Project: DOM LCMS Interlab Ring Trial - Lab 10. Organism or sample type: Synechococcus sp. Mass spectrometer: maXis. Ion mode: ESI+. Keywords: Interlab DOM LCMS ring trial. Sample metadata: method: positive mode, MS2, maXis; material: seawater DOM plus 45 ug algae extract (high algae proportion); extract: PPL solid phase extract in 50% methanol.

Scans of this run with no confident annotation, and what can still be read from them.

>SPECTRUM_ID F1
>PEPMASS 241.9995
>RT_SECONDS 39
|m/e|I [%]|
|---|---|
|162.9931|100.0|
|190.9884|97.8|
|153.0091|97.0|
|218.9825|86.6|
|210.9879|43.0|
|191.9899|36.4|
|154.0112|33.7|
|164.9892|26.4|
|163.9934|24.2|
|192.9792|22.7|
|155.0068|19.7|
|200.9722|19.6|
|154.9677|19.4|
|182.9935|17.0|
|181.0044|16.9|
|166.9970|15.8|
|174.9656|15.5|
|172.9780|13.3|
Not annotated.

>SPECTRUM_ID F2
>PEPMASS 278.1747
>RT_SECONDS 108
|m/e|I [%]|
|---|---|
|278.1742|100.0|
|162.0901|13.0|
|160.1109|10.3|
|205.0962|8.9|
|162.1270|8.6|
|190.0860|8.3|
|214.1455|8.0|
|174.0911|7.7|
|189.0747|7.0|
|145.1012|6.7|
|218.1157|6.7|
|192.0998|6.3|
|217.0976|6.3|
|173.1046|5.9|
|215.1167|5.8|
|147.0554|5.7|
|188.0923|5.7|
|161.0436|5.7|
Likely formula C16H23NO3 ([M+H]+, ion C16H24NO3+).

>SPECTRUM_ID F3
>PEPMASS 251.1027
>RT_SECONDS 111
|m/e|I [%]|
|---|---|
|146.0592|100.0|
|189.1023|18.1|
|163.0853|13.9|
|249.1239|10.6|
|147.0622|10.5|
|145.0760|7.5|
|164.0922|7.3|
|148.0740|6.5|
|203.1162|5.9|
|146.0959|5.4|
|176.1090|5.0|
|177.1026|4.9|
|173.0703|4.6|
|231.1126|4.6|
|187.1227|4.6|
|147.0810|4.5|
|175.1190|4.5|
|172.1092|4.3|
Ion formula probably C12H15N2O4+. Estimated probability 0.64.
Fragment ions: 145.0760: C9H9N2+ (loss of C3H6O4); 146.0592: C9H8NO+ (loss of C3H7NO3); 146.0959: C10H12N+ (loss of C2H3NO4); 163.0853: C9H11N2O+ (loss of C3H4O3); 173.0703: C10H9N2O+ (loss of C2H6O3); 177.1026: C10H13N2O+ (loss of C2H2O3); 189.1023: C11H13N2O+ (loss of CH2O3)

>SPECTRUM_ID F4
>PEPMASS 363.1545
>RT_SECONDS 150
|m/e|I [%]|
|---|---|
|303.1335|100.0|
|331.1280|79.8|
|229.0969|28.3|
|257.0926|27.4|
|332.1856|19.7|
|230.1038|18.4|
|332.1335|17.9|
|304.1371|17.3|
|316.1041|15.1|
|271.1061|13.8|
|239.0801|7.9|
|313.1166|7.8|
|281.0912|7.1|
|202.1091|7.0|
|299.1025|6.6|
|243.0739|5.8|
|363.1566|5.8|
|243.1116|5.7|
Likely formula C18H22N2O6 ([M+H]+, ion C18H23N2O6+). Estimated probability 0.90.
Fragment ions: 229.0969: C13H13N2O2+ (loss of C5H10O4); 230.1038: C13H14N2O2+•; 243.1116: C14H15N2O2+ (loss of C4H8O4); 271.1061: C15H15N2O3+ (loss of C3H8O3); 281.0912: C16H13N2O3+ (loss of C2H10O3); 299.1025: C16H15N2O4+ (loss of C2H8O2); 303.1335: C16H19N2O4+ (loss of C2H4O2); 313.1166: C17H17N2O4+ (loss of CH6O2); 316.1041: C16H16N2O5+•; 331.1280: C17H19N2O5+ (loss of CH4O); 363.1566: C18H23N2O6+ precursor

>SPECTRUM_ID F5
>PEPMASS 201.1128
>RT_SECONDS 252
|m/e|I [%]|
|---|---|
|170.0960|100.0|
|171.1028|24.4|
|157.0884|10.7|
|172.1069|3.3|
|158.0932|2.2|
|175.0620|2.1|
Neutral losses: CH2O to 171.1028. By mass alone: 170.0960 C12H12N+.

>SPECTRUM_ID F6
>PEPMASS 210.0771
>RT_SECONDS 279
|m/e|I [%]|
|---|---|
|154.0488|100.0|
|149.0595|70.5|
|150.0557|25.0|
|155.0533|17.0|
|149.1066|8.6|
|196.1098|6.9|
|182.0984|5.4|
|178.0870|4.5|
Neutral losses: C2H4O2 to 150.0557. By mass alone: 149.1066 C9H13N2+.

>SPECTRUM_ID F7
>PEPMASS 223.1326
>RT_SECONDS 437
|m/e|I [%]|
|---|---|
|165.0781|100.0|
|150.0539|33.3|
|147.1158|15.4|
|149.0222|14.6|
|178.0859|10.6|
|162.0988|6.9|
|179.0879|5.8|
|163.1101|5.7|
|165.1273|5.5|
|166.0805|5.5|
Ion formula probably C13H19O3+. The call may need more than this one scan. Some main peaks are unassigned, so the spectrum may be mixed.

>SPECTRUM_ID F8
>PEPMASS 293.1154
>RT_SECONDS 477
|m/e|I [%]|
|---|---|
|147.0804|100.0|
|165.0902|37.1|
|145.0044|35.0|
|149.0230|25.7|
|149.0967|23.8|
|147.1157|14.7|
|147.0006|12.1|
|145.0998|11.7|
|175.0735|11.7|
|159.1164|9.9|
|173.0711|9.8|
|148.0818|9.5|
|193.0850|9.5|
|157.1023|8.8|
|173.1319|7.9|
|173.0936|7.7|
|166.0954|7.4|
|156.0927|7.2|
By mass alone: 173.1319 C13H17+, 159.1164 C12H15+, 147.1157 C11H15+.

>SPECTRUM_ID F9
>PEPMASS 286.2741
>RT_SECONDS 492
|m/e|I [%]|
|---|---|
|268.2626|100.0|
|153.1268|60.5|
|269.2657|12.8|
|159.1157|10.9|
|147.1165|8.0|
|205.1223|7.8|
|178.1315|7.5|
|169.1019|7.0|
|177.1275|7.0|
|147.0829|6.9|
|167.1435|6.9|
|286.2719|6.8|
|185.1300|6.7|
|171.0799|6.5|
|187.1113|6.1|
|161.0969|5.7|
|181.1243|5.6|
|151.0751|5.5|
Likely formula C17H35NO2 ([M+H]+, ion C17H36NO2+). Estimated probability 0.82.
Fragment ions: 147.1165: C11H15+ (loss of C6H21NO2); 153.1268: C10H17O+ (loss of C7H19NO); 268.2626: C17H34NO+ (loss of H2O); 286.2719: C17H36NO2+ precursor

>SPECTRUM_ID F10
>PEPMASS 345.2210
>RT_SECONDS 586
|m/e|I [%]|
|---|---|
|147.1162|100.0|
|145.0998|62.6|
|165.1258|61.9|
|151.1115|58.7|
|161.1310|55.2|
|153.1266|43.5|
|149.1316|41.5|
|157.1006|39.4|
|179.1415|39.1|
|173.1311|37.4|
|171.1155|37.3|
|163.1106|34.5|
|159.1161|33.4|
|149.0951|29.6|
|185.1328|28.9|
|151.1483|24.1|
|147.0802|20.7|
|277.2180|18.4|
By mass alone: 173.1311 C13H17+, 171.1155 C13H15+, 159.1161 C12H15+, 157.1006 C12H13+, 151.1483 C11H19+, 151.1115 C10H15O+, 149.1316 C11H17+, 147.1162 C11H15+.

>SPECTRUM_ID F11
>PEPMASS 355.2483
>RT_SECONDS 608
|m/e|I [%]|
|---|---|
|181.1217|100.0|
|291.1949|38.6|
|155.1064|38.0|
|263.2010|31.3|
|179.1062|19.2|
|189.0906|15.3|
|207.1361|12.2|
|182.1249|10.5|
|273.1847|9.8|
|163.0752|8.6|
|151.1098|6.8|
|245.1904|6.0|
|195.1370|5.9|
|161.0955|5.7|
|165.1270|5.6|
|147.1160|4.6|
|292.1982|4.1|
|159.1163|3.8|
Ion formula probably C20H35O5+. This scan alone may not settle the call. Estimated probability 0.86.
Fragment ions: 147.1160: C11H15+; 155.1064: C9H15O2+; 161.0955: C11H13O+ (loss of C9H22O4); 163.0752: C10H11O2+ (loss of C10H24O3); 165.1270: C11H17O+ (loss of C9H18O4); 179.1062: C11H15O2+ (loss of C9H20O3); 181.1217: C11H17O2+ (loss of C9H18O3); 189.0906: C12H13O2+ (loss of C8H22O3); 195.1370: C12H19O2+ (loss of C8H16O3); 245.1904: C17H25O+ (loss of C3H10O4); 263.2010: C17H27O2+ (loss of C3H8O3); 273.1847: C18H25O2+ (loss of C2H10O3); 291.1949: C18H27O3+ (loss of C2H8O2)

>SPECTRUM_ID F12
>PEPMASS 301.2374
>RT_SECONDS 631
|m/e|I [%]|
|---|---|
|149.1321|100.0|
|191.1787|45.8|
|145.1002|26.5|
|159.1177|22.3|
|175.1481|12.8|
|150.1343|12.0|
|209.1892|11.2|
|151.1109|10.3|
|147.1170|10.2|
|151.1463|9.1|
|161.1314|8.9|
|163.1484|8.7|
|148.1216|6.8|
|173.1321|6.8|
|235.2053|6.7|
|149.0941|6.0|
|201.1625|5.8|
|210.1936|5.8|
Likely formula C17H32O4 ([M+H]+, ion C17H33O4+). Likely class: Fatty Acyls. Estimated probability 0.84.
Fragment ions: 145.1002: C11H13+ (loss of C6H20O4); 147.1170: C11H15+ (loss of C6H18O4); 149.1321: C11H17+ (loss of C6H16O4); 151.1109: C10H15O+ (loss of C7H18O3); 161.1314: C12H17+ (loss of C5H16O4); 163.1484: C12H19+ (loss of C5H14O4); 191.1787: C14H23+ (loss of C3H10O4); 201.1625: C15H21+ (loss of C2H12O4); 209.1892: C14H25O+ (loss of C3H8O3); 235.2053: C16H27O+ (loss of CH6O3)

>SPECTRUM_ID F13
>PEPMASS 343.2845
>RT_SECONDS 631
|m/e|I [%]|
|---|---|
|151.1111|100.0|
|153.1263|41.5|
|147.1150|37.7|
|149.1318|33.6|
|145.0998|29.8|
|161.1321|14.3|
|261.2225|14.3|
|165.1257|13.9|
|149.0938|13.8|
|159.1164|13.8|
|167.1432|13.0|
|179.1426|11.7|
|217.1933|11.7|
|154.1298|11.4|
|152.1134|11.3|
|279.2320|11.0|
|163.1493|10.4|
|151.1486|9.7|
Likely formula C20H38O4 ([M+H]+, ion C20H39O4+). Estimated probability 0.81.
Fragment ions: 145.0998: C11H13+ (loss of C9H26O4); 149.1318: C11H17+ (loss of C9H22O4); 151.1111: C10H15O+ (loss of C10H24O3); 151.1486: C11H19+ (loss of C9H20O4); 153.1263: C10H17O+ (loss of C10H22O3); 159.1164: C12H15+ (loss of C8H24O4); 161.1321: C12H17+ (loss of C8H22O4); 167.1432: C11H19O+ (loss of C9H20O3); 179.1426: C12H19O+ (loss of C8H20O3); 279.2320: C18H31O2+ (loss of C2H8O2)

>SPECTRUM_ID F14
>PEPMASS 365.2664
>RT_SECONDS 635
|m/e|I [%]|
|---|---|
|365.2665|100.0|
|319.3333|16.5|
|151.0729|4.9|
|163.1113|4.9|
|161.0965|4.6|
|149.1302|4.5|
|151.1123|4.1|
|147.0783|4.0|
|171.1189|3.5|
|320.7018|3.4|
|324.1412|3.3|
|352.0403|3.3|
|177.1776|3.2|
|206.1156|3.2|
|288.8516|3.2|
Ion formula probably C20H38NaO4+. This ion alone may not settle the call.

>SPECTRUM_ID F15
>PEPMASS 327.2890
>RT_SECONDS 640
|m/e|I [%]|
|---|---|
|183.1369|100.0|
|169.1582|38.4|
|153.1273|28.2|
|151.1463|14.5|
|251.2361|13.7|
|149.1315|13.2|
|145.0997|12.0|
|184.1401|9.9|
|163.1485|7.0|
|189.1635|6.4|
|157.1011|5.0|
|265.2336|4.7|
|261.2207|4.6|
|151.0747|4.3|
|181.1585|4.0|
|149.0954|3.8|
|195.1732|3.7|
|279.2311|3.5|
Ion formula probably C20H39O3+. Estimated probability 0.81.
Possible structures for C20H38O3 [M+H]+ (probability): 11-nonoxyundec-8-enoic acid, CCCCCCCCCOCCC=CCCCCCCC(=O)O (0.05); 2-Oxophytanic acid, CC(C)CCCC(C)CCCC(C)CCCC(C)C(=O)C(=O)O (0.05); other (0.90)
Fragment ions: 145.0997: C11H13+ (loss of C9H26O3); 149.1315: C11H17+ (loss of C9H22O3); 153.1273: C10H17O+ (loss of C10H22O2); 163.1485: C12H19+ (loss of C8H20O3); 169.1582: C11H21O+ (loss of C9H18O2); 181.1585: C12H21O+ (loss of C8H18O2); 183.1369: C11H19O2+ (loss of C9H20O); 251.2361: C17H31O+ (loss of C3H8O2); 261.2207: C18H29O+ (loss of C2H10O2)

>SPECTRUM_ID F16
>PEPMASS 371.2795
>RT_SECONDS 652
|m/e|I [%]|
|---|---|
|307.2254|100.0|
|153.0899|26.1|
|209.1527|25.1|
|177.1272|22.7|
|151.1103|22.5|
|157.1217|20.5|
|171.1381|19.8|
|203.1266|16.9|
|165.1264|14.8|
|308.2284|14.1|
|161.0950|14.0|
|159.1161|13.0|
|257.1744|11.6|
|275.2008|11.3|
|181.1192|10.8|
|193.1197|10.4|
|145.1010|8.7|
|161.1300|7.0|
Ion formula probably C21H39O5+. Estimated probability 0.64.
Fragment ions: 145.1010: C11H13+; 151.1103: C10H15O+; 153.0899: C9H13O2+; 157.1217: C9H17O2+; 159.1161: C12H15+; 161.0950: C11H13O+; 165.1264: C11H17O+; 171.1381: C10H19O2+; 177.1272: C12H17O+ (loss of C9H22O4); 203.1266: C10H19O4+ (loss of C11H20O); 209.1527: C13H21O2+ (loss of C8H18O3); 257.1744: C14H25O4+ (loss of C7H14O); 275.2008: C18H27O2+ (loss of C3H12O3); 307.2254: C19H31O3+ (loss of C2H8O2)
